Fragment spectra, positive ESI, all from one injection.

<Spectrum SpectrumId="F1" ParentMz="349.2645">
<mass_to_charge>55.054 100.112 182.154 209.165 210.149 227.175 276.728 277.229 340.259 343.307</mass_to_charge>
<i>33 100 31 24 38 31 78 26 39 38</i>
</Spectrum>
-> By mass alone: 100.112 C6H14N+, 55.054 C4H7+. RT = 16.2 min Collision energy 53.

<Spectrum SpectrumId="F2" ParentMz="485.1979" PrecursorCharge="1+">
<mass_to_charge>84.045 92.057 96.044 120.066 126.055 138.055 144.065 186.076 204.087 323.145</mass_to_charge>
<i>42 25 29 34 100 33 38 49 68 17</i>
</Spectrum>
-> Tentative composition C18H33N2O13+. Confidence 0.56. RT = 16.3 min Collision energy 53.
Chance of each structure for C18H32N2O13 [M+H]+: 0.35 CC(=O)NC1C(OC(C)C(N)C(=O)O)OC(CO)C(O)C1OC1OC(CO)C(O)C(O)C1O; 0.07 CC(=O)NC1C(OC(C)C(N)C(=O)O)OC(CO)C(OC2OC(CO)C(O)C(O)C2O)C1O; 0.58 something else

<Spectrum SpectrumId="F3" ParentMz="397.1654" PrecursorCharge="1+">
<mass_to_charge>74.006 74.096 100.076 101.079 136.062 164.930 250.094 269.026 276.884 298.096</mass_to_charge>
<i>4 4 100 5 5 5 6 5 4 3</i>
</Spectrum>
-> Likely CC(=O)NCCC[S+](C)CC1OC(n2cnc3c(N)ncnc32)C(O)C1O (C16H25N6O4S, [M]+). Likely class: 5'-deoxyribonucleosides. Confidence 0.74. RT = 16.6 min Collision energy 53.
Chance of each structure for C16H25N6O4S [M]+: 0.74 CC(=O)NCCC[S+](C)CC1OC(n2cnc3c(N)ncnc32)C(O)C1O; 0.26 something else

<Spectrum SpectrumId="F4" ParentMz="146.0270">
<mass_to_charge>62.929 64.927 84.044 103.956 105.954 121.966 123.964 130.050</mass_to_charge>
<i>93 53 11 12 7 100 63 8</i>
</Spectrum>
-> Reads as inorganic or metal-containing ion. Confidence 0.80. The spectrum may be mixed. RT = 16.1 min Collision energy 53.

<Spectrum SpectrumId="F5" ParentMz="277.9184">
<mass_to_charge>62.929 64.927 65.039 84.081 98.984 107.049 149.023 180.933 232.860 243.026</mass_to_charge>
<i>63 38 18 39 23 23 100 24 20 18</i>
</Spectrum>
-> Neutral losses: C2H7N to 232.860. By mass alone: 65.039 C5H5+. RT = 16.5 min Collision energy 53.

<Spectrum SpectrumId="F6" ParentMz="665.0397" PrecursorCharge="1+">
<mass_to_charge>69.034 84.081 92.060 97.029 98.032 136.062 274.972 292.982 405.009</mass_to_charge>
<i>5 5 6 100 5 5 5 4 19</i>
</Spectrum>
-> By mass alone: 136.062 C5H6N5+, 97.029 C5H5O2+, 84.081 C5H10N+. RT = 16.6 min Collision energy 53.

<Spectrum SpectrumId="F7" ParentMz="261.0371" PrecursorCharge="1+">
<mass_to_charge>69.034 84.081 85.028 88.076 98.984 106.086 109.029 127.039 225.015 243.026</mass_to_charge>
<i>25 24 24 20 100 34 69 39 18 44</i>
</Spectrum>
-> Neutral losses: H2O to 243.026, 2 H2O to 225.015, C6H10O5 to 98.984. By mass alone: 127.039 C6H7O3+, 109.029 C6H5O2+, 106.086 C4H12NO2+. RT = 16.3 min Collision energy 53.

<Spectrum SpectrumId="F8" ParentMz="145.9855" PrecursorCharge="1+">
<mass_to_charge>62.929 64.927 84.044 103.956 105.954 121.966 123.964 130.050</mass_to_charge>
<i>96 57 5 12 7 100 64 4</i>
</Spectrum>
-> Reads as inorganic or metal-containing ion. Confidence 0.80. RT = 16.6 min Collision energy 53.

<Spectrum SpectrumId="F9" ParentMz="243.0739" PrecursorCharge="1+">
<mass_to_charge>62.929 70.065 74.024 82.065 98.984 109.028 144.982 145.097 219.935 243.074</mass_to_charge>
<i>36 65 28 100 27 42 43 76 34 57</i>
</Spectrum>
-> Tentative formulas, best first: C6H16N2O6P+, score 0.13. Neutral losses: H3PO4 to 145.097. By mass alone: 145.097 C6H13N2O2+, 82.065 C5H8N+, 70.065 C4H8N+. The spectrum may be mixed. RT = 16.2 min Collision energy 53.

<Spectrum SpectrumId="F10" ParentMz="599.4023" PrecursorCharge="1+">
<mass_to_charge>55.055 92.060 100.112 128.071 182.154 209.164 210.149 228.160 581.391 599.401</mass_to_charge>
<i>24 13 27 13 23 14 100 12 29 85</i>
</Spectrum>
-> Tentative formulas, best first: C33H56N2NaO6+, score 0.09. Neutral losses: H2O to 581.391. By mass alone: 128.071 C6H10NO2+, 100.112 C6H14N+, 55.055 C4H7+. RT = 16.2 min Collision energy 53.

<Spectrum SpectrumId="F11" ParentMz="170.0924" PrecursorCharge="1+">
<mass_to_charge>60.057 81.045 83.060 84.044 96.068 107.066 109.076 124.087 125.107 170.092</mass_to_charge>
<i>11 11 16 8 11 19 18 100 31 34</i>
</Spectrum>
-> [M+H]+ of C7H11N3O2; best candidate, uncertain: 1-Methyl-L-histidine, Cn1cnc(CC(N)C(=O)O)c1. The call may need more than this one scan. Confidence 0.62. RT = 16.2 min Collision energy 53.
Chance of each structure for C7H11N3O2 [M+H]+: 0.62 1-Methyl-L-histidine, Cn1cnc(CC(N)C(=O)O)c1; 0.38 something else

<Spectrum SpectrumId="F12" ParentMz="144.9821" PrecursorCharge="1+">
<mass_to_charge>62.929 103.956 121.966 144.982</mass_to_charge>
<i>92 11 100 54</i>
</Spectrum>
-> Reads as inorganic or metal-containing ion. Confidence 0.80. RT = 16.6 min Collision energy 53.

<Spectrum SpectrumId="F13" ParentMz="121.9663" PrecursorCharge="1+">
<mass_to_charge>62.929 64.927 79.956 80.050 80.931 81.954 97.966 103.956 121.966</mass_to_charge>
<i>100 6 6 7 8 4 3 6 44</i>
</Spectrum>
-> Reads as inorganic or metal-containing ion. Confidence 0.80. RT = 16.3 min Collision energy 53.

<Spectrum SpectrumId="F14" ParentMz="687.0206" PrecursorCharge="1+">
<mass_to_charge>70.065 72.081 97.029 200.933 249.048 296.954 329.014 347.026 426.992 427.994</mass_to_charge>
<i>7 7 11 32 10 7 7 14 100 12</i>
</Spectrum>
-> By mass alone: 97.029 C5H5O2+, 72.081 C4H10N+, 70.065 C4H8N+. RT = 16.6 min Collision energy 53.

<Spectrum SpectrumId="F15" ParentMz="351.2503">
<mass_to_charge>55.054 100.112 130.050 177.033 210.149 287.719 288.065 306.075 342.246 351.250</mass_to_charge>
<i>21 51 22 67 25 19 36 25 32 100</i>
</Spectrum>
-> By mass alone: 130.050 C5H8NO3+, 100.112 C6H14N+, 55.054 C4H7+. RT = 16.4 min Collision energy 53.

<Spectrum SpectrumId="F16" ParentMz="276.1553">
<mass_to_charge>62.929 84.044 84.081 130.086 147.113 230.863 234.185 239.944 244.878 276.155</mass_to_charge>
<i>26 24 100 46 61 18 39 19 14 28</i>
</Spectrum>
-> Likely NC(CCCCNC(=O)CCC(N)C(=O)O)C(=O)O or a close isomer (C11H21N3O5, [M+H]+). Likely class: Carboxylic acids and derivatives. Confidence 0.76. The spectrum may be mixed. RT = 16.3 min Collision energy 53.
Chance of each structure for C11H21N3O5 [M+H]+: 0.47 NC(CCCCNC(=O)CCC(N)C(=O)O)C(=O)O; 0.18 gamma-Glutamyllysine, NCCCCC(NC(=O)CCC(N)C(=O)O)C(=O)O; 0.07 lysylglutamic acid, NCCCCC(N)C(=O)NC(CCC(=O)O)C(=O)O; 0.28 something else

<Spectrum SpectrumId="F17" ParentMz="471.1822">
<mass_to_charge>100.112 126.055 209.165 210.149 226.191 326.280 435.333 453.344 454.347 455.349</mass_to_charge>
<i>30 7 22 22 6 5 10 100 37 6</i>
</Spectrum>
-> By mass alone: 126.055 C6H8NO2+, 100.112 C6H14N+. The spectrum may be mixed. RT = 16.2 min Collision energy 53.

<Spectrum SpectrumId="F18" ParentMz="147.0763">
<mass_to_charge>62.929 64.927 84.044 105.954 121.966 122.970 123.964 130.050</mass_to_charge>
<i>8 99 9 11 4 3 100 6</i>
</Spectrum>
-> Tentative composition C5H11N2O3+. The call may need more than this one scan. Some main peaks are unassigned, so the spectrum may be mixed. The spectrum may be mixed. RT = 16.6 min Collision energy 53.

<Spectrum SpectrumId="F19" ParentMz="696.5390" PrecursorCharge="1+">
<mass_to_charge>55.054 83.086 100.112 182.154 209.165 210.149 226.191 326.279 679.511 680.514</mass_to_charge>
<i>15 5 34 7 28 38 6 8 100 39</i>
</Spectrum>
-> [M+NH4]+ of C36H66N6O6; a weak lead is O=C1CCCCC(=O)NCCCCCCNC(=O)CCCCC(=O)NCCCCCCNC(=O)CCCCC(=O)NCCCCCCN1 or something close to it. Confidence 0.51. RT = 16.2 min Collision energy 53.
Chance of each structure for C36H66N6O6 [M+NH4]+: 0.36 O=C1CCCCC(=O)NCCCCCCNC(=O)CCCCC(=O)NCCCCCCNC(=O)CCCCC(=O)NCCCCCCN1; 0.64 something else

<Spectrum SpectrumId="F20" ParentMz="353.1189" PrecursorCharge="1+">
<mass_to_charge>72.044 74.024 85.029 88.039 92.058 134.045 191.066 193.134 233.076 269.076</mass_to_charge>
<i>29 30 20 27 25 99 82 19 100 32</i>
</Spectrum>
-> Tentative composition C12H21N2O10+. Confidence 0.54. RT = 16.5 min Collision energy 53.

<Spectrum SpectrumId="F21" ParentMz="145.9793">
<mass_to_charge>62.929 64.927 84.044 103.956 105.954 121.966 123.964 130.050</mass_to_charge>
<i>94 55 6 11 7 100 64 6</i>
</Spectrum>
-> Reads as inorganic or metal-containing ion. Confidence 0.80. The spectrum may be mixed. RT = 16.3 min Collision energy 53.

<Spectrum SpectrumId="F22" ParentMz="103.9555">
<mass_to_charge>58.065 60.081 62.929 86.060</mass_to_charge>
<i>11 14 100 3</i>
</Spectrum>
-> Unassigned. RT = 16.6 min Collision energy 53.

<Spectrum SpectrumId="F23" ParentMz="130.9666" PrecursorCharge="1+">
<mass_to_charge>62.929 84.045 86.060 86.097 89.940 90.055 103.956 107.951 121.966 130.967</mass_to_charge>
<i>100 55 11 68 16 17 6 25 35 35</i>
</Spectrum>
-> Probably not a sample metabolite as such: copper adduct ion, CuC3H4N2+. Confidence 0.96. RT = 16.6 min Collision energy 53.

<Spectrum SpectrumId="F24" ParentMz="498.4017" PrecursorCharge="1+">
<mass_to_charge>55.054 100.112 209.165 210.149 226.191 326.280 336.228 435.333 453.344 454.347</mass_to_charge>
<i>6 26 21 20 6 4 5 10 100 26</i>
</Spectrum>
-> Neutral losses: C2H7N to 453.344. By mass alone: 100.112 C6H14N+, 55.054 C4H7+. RT = 16.2 min Collision energy 53.

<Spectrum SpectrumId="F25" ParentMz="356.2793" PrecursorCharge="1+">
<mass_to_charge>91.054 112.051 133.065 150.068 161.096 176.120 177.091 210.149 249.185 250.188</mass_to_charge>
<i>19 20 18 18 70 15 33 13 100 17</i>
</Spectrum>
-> Tentative formulas, best first: C20H38NO4+, score 0.44. By mass alone: 112.051 C4H6N3O+, 91.054 C7H7+. RT = 16.6 min Collision energy 53.

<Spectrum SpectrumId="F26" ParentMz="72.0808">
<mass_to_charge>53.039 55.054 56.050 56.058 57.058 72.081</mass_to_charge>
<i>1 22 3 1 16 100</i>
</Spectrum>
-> Likely formula C4H9N ([M+H]+, ion C4H10N+). Confidence 0.86. RT = 16.6 min Collision energy 53.

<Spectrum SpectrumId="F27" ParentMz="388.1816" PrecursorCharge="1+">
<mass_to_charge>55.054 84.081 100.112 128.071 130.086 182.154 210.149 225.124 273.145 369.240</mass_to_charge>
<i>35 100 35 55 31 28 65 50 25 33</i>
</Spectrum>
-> Tentative composition C14H30NO11+. The call may need more than this one scan. Confidence 0.66. RT = 16.1 min Collision energy 53.

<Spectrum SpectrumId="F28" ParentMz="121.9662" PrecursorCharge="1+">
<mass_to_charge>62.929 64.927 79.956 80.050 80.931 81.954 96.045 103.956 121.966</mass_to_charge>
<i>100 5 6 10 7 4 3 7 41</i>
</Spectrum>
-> Reads as inorganic or metal-containing ion. Confidence 0.80. RT = 16.6 min Collision energy 53.

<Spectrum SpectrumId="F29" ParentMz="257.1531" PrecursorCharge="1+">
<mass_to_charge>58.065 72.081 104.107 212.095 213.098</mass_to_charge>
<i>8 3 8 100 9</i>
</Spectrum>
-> Neutral losses: C2H7N to 212.095. By mass alone: 104.107 C5H14NO+, 58.065 C3H8N+. RT = 16.2 min Collision energy 53.

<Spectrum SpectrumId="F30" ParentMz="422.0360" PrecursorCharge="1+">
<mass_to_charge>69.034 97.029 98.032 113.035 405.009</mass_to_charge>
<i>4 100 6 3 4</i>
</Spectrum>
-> Likely Uridine 5'-diphosphate, O=c1ccn(C2OC(COP(=O)(O)OP(=O)(O)O)C(O)C2O)c(=O)[nH]1 (C9H14N2O12P2, [M+NH4]+). Likely class: Pyrimidine nucleotides. Confidence 0.86. RT = 16.6 min Collision energy 53.
Chance of each structure for C9H14N2O12P2 [M+NH4]+: 0.86 Uridine 5'-diphosphate, O=c1ccn(C2OC(COP(=O)(O)OP(=O)(O)O)C(O)C2O)c(=O)[nH]1; 0.14 something else

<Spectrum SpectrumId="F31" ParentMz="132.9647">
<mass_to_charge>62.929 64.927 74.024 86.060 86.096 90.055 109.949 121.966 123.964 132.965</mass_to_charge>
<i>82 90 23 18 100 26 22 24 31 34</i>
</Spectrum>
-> Unknown. RT = 16.5 min Collision energy 53.

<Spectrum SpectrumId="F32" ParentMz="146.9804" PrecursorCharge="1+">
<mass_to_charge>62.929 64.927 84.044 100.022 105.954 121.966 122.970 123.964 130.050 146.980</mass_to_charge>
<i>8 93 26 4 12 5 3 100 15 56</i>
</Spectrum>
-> Unassigned. RT = 16.1 min Collision energy 53.

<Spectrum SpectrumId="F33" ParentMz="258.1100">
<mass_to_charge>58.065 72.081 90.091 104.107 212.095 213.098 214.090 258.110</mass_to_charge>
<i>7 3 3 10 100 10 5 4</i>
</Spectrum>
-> Composition C8H21NO6P+; not identified further. Some main peaks are unassigned, so the spectrum may be mixed. RT = 16.5 min Collision energy 53.

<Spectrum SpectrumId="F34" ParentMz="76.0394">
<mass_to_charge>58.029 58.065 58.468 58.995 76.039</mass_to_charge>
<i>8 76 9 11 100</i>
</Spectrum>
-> Composition C2H6NO2+; not identified further. RT = 16.3 min Collision energy 53.

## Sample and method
MS platform: Thermo Q Exactive Orbitrap
Run type: pooled QC
Method: MS/MS positive mode
Run details: chromatography: HILIC; SeQuant ZIC-pHILIC (150 x 4.2 mm, 5 um); material: Cultured cells
Dataset: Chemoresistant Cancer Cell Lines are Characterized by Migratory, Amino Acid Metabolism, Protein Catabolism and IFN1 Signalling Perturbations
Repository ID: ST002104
